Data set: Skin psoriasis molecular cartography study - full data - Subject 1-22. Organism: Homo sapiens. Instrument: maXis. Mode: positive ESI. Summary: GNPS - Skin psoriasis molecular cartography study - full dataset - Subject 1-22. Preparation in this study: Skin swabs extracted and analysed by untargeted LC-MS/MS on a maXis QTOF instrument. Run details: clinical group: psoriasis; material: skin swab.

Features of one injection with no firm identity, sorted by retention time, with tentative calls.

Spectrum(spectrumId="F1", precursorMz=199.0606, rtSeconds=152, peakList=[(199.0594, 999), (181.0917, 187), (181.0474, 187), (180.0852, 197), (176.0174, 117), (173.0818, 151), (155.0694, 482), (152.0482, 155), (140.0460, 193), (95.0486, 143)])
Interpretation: Ion C9H11O5+, likely [M+H]+ of C9H10O5; structure open.

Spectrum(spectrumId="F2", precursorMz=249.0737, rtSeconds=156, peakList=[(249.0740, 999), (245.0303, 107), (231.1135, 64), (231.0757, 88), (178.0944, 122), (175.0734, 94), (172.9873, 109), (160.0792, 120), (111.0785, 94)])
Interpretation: Ion formula probably C11H14NaO5+. This ion alone may not settle the call.

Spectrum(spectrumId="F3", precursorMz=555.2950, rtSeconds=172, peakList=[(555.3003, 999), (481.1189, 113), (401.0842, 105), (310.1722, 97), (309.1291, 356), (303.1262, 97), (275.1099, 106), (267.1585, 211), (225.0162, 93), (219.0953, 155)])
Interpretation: Ion formula probably C23H48NaO13+. This ion alone may not settle the call.
